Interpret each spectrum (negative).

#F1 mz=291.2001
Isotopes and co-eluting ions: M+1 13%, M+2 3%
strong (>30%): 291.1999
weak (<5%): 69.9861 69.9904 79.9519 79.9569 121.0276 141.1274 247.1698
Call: Best ion formula, uncertain: C15H31O3S-. RT 119 s. CE 21.5.

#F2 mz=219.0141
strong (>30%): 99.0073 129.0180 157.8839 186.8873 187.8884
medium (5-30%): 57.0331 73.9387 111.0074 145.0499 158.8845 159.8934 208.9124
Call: Likely inorganic or metal-containing ion. Confidence 0.80. RT 120 s. CE 21.5.

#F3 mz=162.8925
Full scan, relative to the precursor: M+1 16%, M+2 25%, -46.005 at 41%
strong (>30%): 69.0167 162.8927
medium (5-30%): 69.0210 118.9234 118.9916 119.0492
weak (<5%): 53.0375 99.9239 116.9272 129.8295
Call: Likely inorganic or metal-containing ion. This scan alone may not settle the call. Confidence 0.78. RT 120 s. CE 21.5.

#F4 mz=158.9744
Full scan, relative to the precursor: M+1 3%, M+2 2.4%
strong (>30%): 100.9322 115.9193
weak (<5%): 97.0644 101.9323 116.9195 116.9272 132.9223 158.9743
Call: Likely inorganic or metal-containing ion. Confidence 0.80. RT 122 s. CE 21.5.

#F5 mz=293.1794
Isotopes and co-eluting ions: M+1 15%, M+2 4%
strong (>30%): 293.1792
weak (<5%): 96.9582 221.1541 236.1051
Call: Likely Myristyl sulfate, CCCCCCCCCCCCCCOS(=O)(=O)O or a close isomer (C14H30O4S, [M-H]-). RT 119 s. CE 21.5.

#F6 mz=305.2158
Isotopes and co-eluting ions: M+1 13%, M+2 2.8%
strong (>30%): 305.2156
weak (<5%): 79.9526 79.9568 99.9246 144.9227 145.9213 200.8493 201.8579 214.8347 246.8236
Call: Best ion formula, uncertain: C16H33O3S-. RT 119 s. CE 21.5.

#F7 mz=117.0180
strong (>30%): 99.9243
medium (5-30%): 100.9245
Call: Likely inorganic or metal-containing ion. This scan alone may not settle the call. Confidence 0.78. The spectrum may be mixed. RT 118 s. CE 21.5.

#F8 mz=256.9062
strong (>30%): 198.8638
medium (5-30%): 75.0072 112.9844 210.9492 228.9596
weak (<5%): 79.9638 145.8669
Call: Likely inorganic or metal-containing ion. This scan alone may not settle the call. Confidence 0.78. RT 121 s. CE 21.5.

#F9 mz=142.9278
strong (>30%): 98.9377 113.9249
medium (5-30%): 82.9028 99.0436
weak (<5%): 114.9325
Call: Likely inorganic or metal-containing ion. Confidence 0.80. RT 121 s. CE 21.5.

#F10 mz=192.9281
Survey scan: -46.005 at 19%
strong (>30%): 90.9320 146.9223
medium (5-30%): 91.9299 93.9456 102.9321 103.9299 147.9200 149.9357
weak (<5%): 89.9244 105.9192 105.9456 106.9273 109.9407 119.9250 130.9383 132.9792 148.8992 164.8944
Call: Likely inorganic or metal-containing ion. Confidence 0.80. RT 119 s. CE 21.5.

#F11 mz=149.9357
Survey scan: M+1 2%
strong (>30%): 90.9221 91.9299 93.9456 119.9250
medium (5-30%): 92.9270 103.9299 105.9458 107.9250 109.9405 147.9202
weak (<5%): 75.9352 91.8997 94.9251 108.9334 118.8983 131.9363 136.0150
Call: Likely inorganic or metal-containing ion. Confidence 0.80. RT 121 s. CE 21.5.

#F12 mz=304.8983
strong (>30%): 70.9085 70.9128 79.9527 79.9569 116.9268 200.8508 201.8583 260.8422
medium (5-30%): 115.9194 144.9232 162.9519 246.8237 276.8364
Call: Likely inorganic or metal-containing ion. Confidence 0.80. The spectrum may be mixed. RT 122 s. CE 21.5.

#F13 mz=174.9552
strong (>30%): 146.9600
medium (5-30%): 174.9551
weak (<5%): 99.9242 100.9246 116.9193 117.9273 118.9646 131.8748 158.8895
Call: Likely inorganic or metal-containing ion. Confidence 0.80. RT 119 s. CE 21.5.

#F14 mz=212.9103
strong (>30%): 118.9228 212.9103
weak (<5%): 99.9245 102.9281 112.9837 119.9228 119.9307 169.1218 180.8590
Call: Likely inorganic or metal-containing ion. Confidence 0.80. RT 122 s. CE 21.5.

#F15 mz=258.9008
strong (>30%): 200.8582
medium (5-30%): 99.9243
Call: Likely inorganic or metal-containing ion. This scan alone may not settle the call. Confidence 0.78. RT 119 s. CE 21.5.

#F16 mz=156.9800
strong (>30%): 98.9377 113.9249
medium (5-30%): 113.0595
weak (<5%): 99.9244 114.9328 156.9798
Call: Likely inorganic or metal-containing ion. Confidence 0.80. RT 121 s. CE 21.5.

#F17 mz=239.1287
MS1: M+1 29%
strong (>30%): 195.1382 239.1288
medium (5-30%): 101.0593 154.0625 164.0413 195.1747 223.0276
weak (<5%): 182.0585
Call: Best ion formula, uncertain: C13H19O4-. This scan alone may not settle the call. Confidence 0.69. RT 120 s. CE 21.5.
Annotated peaks: 239.1288 = C13H19O4- precursor; 195.1382 = C12H19O2-

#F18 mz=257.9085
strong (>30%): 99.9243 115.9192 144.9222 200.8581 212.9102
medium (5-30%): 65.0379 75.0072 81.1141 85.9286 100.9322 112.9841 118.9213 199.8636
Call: Likely inorganic or metal-containing ion. Confidence 0.80. RT 121 s. CE 21.5.

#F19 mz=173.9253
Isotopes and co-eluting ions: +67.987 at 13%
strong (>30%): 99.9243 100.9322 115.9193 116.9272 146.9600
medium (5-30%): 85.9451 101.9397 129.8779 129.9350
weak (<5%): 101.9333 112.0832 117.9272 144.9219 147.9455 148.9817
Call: Likely inorganic or metal-containing ion. Confidence 0.80. RT 123 s. CE 21.5.

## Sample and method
Sample origin: Solanum lycopersicum
Mass spectrometer: Thermo Q Exactive Plus Orbitrap
Study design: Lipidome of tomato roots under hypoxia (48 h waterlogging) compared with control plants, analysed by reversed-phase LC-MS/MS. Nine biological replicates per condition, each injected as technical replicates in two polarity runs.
Sample: method: C30 reversed phase, negative mode; material: roots; treatment: control (no waterlogging); strain: Moneymaker; extract: isopropanol/chloroform/methanol lipid extraction
Dataset: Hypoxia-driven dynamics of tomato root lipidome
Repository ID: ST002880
